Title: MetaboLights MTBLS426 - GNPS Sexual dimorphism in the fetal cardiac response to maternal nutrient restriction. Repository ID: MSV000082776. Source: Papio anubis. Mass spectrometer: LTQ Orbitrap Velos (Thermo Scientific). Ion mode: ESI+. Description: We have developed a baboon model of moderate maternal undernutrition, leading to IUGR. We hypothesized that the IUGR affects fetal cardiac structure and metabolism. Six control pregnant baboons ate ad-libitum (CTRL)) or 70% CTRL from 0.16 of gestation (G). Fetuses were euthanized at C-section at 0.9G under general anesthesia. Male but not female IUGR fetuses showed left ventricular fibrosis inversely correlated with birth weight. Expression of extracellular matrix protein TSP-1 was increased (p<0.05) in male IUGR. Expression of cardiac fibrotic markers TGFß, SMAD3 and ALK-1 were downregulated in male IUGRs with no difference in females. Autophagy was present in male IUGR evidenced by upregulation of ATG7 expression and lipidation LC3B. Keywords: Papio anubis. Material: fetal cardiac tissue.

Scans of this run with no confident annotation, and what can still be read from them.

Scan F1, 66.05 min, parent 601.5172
over 33%: 95.085 [C7H11+], 109.101 [C8H13+], 121.101 [C9H13+]
8 to 33%: 135.117 [C10H15+], 93.070 [C7H9+], 123.117 [C9H15+], 107.085 [C8H11+], 97.101 [C7H13+], 149.133 [C11H17+], 133.101 [C10H13+], 91.054 [C7H7+], 119.086 [C9H11+], 137.133 [C10H17+], 161.133 [C12H17+]
Interpretation: C39H69O4+; most likely C39H70O5 as [M+H-H2O]+. No structure assigned.

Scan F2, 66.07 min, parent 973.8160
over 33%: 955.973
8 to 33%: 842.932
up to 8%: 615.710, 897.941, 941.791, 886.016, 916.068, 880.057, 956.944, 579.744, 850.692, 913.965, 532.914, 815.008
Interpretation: The ion is C59H109N2O8+. This ion alone may not settle the call. Much of the strong signal is not assigned to this ion.

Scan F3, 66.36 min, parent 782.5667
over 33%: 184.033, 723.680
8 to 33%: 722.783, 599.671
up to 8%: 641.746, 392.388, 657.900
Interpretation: Best ion formula, uncertain: C44H81NO8P+.

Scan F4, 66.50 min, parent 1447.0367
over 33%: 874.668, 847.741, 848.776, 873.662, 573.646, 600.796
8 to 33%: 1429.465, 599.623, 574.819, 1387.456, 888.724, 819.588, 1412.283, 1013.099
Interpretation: Best ion formula, uncertain: C79H150NO17P2+. A better scan would help confirm this. Much of the strong signal is not assigned to this ion.

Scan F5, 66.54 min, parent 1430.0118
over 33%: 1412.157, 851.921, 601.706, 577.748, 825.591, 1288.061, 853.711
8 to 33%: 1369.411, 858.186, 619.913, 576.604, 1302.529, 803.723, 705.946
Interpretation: Best ion formula, uncertain: C79H147O17P2+. This ion alone may not settle the call. Much of the strong signal is not assigned to this ion.

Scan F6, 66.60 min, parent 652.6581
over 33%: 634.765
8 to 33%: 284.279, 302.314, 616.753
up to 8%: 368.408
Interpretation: The ion is C42H86NO3+. A better scan would help confirm this. Much of the strong signal is not assigned to this ion.

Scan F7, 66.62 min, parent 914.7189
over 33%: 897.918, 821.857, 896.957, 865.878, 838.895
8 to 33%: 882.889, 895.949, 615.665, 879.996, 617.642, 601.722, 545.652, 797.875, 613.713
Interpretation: Best ion formula, uncertain: C59H96NO6+. A better scan would help confirm this. Much of the strong signal is not assigned to this ion.

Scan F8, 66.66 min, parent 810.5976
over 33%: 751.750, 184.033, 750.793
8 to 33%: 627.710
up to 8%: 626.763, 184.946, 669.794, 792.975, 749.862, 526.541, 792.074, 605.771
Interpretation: The ion is C46H85NO8P+. Much of the strong signal is not assigned to this ion.
